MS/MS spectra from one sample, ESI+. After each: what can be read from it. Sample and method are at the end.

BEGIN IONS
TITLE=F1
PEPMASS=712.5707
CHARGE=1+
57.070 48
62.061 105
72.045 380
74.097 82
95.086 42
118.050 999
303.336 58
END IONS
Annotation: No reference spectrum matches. Formula candidates: C41H78NO8+ 0.80. If right, neutral C41H77NO8, [M+H]+. If C41H78NO8+: main product ions: 118.050 C4H8NO3+, 95.086 C7H11+, 74.097 C4H12N+, 72.045 C3H6NO+, 62.061 C2H8NO+, 57.070 C4H9+. RT 409 s.

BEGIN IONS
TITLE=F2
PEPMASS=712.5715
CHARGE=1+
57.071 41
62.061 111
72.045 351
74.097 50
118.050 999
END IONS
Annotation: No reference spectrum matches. Formula candidates: C41H78NO8+ 0.90. If right, neutral C41H77NO8, [M+H]+. If C41H78NO8+: main product ions: 118.050 C4H8NO3+, 74.097 C4H12N+, 72.045 C3H6NO+, 62.061 C2H8NO+, 57.071 C4H9+. RT 398 s.

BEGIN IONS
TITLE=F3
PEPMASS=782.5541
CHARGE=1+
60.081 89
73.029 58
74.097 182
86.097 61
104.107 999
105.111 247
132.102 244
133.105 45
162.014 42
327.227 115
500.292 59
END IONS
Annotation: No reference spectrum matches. No confident formula. Small ions: 132.102 C6H14NO2+, 104.107 C5H14NO+, 86.097 C5H12N+, 74.097 C4H12N+, 73.029 C3H5O2+, 60.081 C3H10N+. Commonly read as 104.107 (choline), though other structures fit. RT 399 s.

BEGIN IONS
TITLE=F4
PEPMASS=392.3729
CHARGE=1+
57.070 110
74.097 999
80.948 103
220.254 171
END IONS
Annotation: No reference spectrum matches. No confident formula. Small ions: 74.097 C4H12N+, 57.070 C4H9+. RT 416 s.

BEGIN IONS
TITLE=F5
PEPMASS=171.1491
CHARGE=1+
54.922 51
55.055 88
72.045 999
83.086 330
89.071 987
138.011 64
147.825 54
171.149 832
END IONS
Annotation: C9H19N2O+; most likely C9H18N2O as [M+H]+. No structure assigned. RT 424 s.
Fragment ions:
  55.055 C4H7+
  72.045 C3H6NO+ (C6H13N lost)
  83.086 C6H11+ (C3H8N2O lost)
  89.071 C3H9N2O+ (C6H10 lost)
  171.149 C9H19N2O+ precursor
Structure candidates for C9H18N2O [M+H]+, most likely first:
  3-Cyclohexyl-1,1-dimethylurea, CN(C)C(=O)NC1CCCCC1: 0.28
  none of these: 0.72

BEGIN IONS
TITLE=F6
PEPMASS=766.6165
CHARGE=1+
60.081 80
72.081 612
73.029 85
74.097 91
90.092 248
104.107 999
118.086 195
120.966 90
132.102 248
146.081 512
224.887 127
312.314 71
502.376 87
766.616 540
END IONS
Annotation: C45H84NO8+; most likely C45H83NO8 as [M+H]+. No structure assigned. RT 398 s.
Fragment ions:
  60.081 C3H10N+
  72.081 C4H10N+
  73.029 C3H5O2+
  74.097 C4H12N+
  90.092 C4H12NO+
  104.107 C5H14NO+
  118.086 C5H12NO2+
  132.102 C6H14NO2+
  146.081 C6H12NO3+
  766.616 C45H84NO8+ precursor

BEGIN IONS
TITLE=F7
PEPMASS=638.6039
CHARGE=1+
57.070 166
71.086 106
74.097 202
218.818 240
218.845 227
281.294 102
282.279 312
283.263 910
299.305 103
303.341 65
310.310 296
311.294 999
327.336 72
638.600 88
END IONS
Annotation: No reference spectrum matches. No confident formula. Small ions: 74.097 C4H12N+, 71.086 C5H11+, 57.070 C4H9+. RT 412 s.

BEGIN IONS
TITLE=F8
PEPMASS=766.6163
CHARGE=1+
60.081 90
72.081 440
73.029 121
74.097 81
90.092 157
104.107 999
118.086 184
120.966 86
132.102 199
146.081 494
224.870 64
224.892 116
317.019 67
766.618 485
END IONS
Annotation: C45H84NO8+; most likely C45H83NO8 as [M+H]+. No structure assigned. RT 408 s.
Fragment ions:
  60.081 C3H10N+
  72.081 C4H10N+
  73.029 C3H5O2+
  74.097 C4H12N+
  90.092 C4H12NO+
  104.107 C5H14NO+
  118.086 C5H12NO2+
  132.102 C6H14NO2+
  146.081 C6H12NO3+
  766.618 C45H84NO8+ precursor

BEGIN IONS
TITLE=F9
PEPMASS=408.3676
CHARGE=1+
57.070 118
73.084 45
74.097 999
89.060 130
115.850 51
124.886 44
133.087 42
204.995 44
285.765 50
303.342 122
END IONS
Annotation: Best ion formula, uncertain: C22H50NO5+. This spectrum alone may not be enough to confirm it. RT 422 s.
Fragment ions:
  57.070 C4H9+

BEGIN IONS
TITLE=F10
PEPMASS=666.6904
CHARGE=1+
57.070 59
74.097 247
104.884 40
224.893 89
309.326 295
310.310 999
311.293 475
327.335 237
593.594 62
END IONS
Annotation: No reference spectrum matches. No confident formula. Small ions: 74.097 C4H12N+, 57.070 C4H9+. RT 412 s.

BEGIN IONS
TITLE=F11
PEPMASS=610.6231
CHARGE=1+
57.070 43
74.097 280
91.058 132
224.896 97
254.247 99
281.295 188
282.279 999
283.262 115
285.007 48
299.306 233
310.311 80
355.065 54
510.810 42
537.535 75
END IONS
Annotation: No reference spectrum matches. Formula candidates: C38H80N3O2+ 0.56. If right, neutral C38H79N3O2, [M+H]+. If C38H80N3O2+: fragment formulas: 537.535 C34H69N2O2+, 310.311 C20H40NO+, 299.306 C18H39N2O+, 282.279 C18H36NO+, 281.295 C18H37N2+, 74.097 C4H12N+, 57.070 C4H9+. RT 405 s.

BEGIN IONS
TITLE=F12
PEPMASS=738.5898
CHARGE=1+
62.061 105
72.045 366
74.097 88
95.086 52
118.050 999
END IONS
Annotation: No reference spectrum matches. Formula candidates: C43H80NO8+ 0.12. Small ions: 118.050 C4H8NO3+, 95.086 C7H11+, 74.097 C4H12N+, 72.045 C3H6NO+. RT 413 s.

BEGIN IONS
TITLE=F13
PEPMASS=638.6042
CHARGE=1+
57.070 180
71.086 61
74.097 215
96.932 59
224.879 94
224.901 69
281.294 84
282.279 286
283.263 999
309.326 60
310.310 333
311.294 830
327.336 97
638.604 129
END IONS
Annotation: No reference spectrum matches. No confident formula. Small ions: 74.097 C4H12N+, 71.086 C5H11+, 57.070 C4H9+. RT 417 s.

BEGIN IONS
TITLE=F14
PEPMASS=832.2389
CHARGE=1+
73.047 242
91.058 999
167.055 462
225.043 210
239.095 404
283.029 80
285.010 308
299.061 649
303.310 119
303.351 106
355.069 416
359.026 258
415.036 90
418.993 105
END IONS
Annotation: Likely siloxane background ion. RT 422 s.

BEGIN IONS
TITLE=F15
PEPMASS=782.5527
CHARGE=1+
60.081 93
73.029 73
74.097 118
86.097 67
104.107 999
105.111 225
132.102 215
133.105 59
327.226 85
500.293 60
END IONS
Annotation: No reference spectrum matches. No confident formula. Small ions: 132.102 C6H14NO2+, 104.107 C5H14NO+, 86.097 C5H12N+, 74.097 C4H12N+, 73.029 C3H5O2+, 60.081 C3H10N+. Commonly read as 104.107 (choline), though other structures fit. RT 388 s.

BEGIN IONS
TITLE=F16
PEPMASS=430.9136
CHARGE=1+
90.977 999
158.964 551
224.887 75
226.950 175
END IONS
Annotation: Reads as salt cluster ion (C6H6O12Na7+). RT 396 s.

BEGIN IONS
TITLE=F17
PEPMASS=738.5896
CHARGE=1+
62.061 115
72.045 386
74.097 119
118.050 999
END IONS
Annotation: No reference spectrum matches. Formula candidates: C43H80NO8+ 0.14. Small ions: 118.050 C4H8NO3+, 74.097 C4H12N+, 72.045 C3H6NO+, 62.061 C2H8NO+. RT 423 s.

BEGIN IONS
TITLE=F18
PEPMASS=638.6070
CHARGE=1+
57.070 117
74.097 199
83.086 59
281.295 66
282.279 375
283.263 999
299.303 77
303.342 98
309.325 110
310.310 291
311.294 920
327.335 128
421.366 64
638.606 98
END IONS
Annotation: Best ion formula, uncertain: C40H80NO4+. This scan alone may not settle the call. RT 406 s.
Fragment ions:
  57.070 C4H9+
  83.086 C6H11+
  282.279 C18H36NO+
  283.263 C18H35O2+
  311.294 C20H39O2+
  638.606 C40H80NO4+ precursor

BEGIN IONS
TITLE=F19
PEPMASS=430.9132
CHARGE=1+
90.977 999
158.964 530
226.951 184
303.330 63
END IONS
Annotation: Reads as salt cluster ion (C6H6O12Na7+). RT 418 s.

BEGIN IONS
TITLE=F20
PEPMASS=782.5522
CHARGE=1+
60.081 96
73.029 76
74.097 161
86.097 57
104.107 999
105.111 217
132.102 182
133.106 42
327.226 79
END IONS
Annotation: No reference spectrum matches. No confident formula. Small ions: 132.102 C6H14NO2+, 104.107 C5H14NO+, 86.097 C5H12N+, 74.097 C4H12N+, 73.029 C3H5O2+, 60.081 C3H10N+. Commonly read as 104.107 (choline), though other structures fit. RT 394 s.

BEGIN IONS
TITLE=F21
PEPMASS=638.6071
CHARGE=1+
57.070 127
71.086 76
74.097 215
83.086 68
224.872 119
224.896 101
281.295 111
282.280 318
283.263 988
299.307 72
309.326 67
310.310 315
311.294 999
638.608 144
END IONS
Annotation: Best ion formula, uncertain: C40H80NO4+. This scan alone may not settle the call. RT 400 s.
Fragment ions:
  57.070 C4H9+
  71.086 C5H11+
  83.086 C6H11+
  282.280 C18H36NO+
  283.263 C18H35O2+
  310.310 C20H40NO+
  311.294 C20H39O2+
  638.608 C40H80NO4+ precursor

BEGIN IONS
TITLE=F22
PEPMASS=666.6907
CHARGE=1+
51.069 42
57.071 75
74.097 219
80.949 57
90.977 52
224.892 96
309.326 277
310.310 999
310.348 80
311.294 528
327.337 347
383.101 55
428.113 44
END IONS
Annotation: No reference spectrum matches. No confident formula. Small ions: 74.097 C4H12N+, 57.071 C4H9+. RT 407 s.

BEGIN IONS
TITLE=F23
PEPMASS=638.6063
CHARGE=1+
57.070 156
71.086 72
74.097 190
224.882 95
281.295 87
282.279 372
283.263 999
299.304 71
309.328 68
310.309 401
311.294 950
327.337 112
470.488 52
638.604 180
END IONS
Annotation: Best ion formula, uncertain: C40H80NO4+. This scan alone may not settle the call. RT 389 s.
Fragment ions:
  57.070 C4H9+
  71.086 C5H11+
  282.279 C18H36NO+
  283.263 C18H35O2+
  311.294 C20H39O2+
  638.604 C40H80NO4+ precursor

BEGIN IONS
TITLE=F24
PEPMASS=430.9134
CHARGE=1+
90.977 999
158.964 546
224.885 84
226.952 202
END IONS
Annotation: Reads as salt cluster ion (C6H6O12Na7+). RT 406 s.

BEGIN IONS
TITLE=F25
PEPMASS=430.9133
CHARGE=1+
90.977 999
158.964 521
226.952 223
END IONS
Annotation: Reads as salt cluster ion (C6H6O12Na7+). RT 412 s.

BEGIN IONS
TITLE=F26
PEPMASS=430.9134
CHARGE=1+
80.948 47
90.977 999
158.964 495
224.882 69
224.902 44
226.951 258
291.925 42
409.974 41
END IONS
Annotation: Reads as salt cluster ion (C6H6O12Na7+). RT 391 s.

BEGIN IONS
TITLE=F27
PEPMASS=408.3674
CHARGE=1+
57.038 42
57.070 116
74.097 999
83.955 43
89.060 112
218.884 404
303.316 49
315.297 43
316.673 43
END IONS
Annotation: Best ion formula, uncertain: C22H50NO5+. This spectrum alone may not be enough to confirm it. RT 405 s.
Fragment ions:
  57.070 C4H9+

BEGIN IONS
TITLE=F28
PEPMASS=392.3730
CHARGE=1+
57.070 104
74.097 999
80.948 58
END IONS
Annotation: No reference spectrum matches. No confident formula. Small ions: 74.097 C4H12N+, 57.070 C4H9+. RT 394 s.

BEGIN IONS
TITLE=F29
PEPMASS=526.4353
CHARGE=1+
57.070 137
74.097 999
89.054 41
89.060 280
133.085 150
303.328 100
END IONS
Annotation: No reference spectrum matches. No confident formula. Small ions: 89.060 C4H9O2+, 74.097 C4H12N+, 57.070 C4H9+. Commonly read as 89.060 (polyethylene glycol unit), though other structures fit. RT 426 s.

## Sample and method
Mass spectrometer: Q Exactive HF
Run details: run type: blank; method: Q Exactive HF
Data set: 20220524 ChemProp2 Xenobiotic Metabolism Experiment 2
